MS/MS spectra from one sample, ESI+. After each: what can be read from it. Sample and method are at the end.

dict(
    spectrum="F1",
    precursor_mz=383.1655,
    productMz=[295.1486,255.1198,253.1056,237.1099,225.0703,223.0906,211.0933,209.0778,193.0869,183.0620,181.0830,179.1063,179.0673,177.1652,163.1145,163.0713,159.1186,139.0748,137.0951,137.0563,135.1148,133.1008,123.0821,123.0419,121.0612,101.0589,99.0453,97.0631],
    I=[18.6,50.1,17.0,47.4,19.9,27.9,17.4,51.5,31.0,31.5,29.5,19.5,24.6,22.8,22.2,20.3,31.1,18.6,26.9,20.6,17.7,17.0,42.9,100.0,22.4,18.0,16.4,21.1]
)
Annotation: Unassigned. RT = 439 s

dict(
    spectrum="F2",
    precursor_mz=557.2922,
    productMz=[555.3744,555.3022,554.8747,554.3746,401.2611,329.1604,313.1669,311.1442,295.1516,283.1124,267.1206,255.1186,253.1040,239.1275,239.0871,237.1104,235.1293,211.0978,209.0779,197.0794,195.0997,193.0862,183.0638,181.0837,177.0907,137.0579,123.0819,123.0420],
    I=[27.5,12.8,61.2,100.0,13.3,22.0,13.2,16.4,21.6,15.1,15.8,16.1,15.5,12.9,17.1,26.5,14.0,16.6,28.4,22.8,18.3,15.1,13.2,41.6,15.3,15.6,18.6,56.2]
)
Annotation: Tentative composition C24H41N6O9+. The call may need more than this one scan. Confidence 0.69. RT = 498 s

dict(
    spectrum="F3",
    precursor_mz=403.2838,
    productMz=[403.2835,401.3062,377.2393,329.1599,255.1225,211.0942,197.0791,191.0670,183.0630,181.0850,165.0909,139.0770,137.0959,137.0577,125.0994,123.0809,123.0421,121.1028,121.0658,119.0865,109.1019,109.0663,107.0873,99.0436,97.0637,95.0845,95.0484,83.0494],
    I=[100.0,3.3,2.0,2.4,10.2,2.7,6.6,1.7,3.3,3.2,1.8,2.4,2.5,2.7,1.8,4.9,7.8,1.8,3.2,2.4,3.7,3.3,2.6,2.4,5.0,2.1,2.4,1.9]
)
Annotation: By mass alone: 121.1028 C9H13+, 109.1019 C8H13+, 109.0663 C7H9O+, 107.0873 C8H11+. RT = 512 s

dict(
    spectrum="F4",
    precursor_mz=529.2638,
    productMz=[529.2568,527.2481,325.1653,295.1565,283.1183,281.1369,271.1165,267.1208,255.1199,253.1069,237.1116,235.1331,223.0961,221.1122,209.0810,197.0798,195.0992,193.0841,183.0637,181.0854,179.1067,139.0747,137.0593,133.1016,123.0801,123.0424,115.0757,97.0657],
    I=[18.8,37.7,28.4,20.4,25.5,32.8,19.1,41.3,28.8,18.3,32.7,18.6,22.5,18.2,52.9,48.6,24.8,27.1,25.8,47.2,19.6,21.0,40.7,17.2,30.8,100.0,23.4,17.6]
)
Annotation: By mass alone: 133.1016 C10H13+. Ranked ion formulas (unconfirmed): C24H42NaO11+ (100% of fragment height). RT = 545 s

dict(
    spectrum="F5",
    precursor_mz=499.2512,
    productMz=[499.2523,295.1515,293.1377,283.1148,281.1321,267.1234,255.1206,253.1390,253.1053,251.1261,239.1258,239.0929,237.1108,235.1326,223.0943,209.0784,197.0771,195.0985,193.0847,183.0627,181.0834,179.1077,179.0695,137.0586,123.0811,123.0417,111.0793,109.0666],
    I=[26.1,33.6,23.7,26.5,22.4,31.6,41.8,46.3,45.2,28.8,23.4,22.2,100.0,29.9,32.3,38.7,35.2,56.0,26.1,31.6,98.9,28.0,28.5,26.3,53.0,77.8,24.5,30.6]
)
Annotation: By mass alone: 109.0666 C7H9O+. Ranked ion formulas (unconfirmed): C23H40NaO10+ (100% of fragment height). RT = 481 s

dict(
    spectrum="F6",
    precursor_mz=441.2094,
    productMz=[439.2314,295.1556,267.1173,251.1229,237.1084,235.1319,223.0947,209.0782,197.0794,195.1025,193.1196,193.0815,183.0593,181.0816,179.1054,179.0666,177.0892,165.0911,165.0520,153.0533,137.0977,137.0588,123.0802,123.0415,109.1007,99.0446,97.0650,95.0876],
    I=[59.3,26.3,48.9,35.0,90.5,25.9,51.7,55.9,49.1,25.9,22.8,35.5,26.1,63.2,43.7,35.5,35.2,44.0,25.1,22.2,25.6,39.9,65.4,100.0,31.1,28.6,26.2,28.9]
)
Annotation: C20H34NaO9+; most likely C20H34O9 as [M+Na]+. No structure assigned. A better scan would help confirm this. Confidence 0.72. RT = 476 s

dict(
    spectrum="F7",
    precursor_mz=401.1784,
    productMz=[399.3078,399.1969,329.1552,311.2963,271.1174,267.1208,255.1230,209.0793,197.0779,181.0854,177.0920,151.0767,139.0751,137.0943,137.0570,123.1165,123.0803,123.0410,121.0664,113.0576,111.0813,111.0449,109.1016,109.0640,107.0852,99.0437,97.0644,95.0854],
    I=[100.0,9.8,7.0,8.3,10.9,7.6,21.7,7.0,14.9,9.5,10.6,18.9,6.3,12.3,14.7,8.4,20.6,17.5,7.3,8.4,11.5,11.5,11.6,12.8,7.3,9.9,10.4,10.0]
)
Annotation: By mass alone: 109.1016 C8H13+. RT = 479 s

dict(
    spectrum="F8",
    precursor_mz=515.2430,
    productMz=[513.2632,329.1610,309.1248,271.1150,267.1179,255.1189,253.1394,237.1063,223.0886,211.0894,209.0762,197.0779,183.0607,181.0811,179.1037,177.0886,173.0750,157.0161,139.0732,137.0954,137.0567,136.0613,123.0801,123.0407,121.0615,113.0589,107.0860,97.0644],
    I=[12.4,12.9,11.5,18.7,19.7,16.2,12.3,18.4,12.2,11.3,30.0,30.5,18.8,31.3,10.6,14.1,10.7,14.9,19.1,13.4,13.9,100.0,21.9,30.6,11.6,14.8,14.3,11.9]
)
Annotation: Tentative composition C21H35N6O9+. The call may need more than this one scan. Confidence 0.75. RT = 411 s

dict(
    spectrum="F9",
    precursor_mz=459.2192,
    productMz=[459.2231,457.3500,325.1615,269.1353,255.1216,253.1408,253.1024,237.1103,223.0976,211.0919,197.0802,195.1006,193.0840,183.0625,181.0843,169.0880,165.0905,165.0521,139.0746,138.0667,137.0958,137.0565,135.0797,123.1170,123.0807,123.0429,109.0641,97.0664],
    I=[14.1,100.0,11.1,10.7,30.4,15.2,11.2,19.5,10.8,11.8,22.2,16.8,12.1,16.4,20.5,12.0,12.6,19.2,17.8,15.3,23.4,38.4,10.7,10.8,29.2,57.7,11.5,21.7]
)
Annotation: Tentative composition C20H36NaO10+. This ion alone may not settle the call. Confidence 0.74. RT = 483 s

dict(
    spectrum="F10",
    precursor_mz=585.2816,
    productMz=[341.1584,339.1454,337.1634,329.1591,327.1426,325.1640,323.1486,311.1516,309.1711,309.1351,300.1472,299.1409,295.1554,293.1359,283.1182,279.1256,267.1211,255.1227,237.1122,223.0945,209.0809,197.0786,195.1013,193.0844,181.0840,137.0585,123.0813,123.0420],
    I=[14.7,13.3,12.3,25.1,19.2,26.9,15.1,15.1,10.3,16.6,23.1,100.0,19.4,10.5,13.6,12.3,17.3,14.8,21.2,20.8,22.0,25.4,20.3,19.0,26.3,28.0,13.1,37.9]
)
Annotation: Ranked ion formulas (unconfirmed): C34H42NaO7+ (100% of fragment height). RT = 560 s

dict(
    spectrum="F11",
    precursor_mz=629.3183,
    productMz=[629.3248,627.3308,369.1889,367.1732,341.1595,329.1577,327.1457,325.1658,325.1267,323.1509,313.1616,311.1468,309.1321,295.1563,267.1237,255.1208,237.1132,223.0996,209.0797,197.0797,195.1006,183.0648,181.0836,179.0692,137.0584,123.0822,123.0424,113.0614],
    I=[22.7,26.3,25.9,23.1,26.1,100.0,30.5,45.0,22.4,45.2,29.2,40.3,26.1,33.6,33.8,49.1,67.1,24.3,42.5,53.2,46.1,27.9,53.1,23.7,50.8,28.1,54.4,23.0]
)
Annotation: By mass alone: 113.0614 C6H9O2+. RT = 552 s

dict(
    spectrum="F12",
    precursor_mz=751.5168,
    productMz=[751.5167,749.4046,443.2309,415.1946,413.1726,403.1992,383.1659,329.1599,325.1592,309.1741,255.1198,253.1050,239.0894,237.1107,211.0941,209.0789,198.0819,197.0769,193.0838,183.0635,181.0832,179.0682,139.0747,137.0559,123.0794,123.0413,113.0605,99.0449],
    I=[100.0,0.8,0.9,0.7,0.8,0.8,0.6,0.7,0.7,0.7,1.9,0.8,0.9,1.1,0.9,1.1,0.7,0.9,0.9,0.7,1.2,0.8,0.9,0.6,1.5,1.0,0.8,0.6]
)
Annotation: Tentative composition C37H76NaO13+. This ion alone may not settle the call. Confidence 0.60. RT = 461 s

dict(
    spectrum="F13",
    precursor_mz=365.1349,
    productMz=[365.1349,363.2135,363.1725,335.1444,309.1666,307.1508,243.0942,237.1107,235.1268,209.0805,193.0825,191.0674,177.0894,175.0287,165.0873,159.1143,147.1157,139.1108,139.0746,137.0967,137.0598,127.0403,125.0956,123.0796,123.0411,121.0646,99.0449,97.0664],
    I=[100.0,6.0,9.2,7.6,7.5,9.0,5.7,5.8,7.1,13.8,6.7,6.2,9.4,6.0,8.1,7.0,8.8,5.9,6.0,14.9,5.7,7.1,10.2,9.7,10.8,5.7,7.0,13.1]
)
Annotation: Tentative composition C20H22NaO5+. A better scan would help confirm this. Confidence 0.74. RT = 430 s

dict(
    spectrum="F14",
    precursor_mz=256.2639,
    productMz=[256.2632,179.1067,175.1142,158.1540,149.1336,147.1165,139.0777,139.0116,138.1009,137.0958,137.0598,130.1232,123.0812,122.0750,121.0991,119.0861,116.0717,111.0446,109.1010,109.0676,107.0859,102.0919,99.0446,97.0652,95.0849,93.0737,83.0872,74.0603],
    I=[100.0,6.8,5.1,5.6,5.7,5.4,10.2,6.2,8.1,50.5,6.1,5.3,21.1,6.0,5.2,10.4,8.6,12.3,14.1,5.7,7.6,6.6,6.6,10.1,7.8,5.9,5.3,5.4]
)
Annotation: The ion is C16H34NO+. A better scan would help confirm this. RT = 494 s

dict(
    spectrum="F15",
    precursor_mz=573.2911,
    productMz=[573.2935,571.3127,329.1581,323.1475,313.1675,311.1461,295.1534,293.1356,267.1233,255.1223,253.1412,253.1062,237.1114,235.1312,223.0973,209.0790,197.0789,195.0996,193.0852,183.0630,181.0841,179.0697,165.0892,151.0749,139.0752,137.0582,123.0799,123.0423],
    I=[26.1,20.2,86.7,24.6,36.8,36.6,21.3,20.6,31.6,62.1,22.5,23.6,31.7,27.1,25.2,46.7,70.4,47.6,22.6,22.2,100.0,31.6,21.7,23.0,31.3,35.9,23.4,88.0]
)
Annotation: Unknown. RT = 556 s

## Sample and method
Sample origin: Homo sapiens
Acquired on: maXis
Preparation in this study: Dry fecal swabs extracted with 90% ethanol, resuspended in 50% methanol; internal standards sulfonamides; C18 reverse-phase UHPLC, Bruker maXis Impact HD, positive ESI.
Sample: extract: 90% ethanol, resuspended in 50% methanol; material: feces (swab extract); method: C18 RP-UHPLC, positive ESI, Bruker maXis Impact HD
Study: feeding study
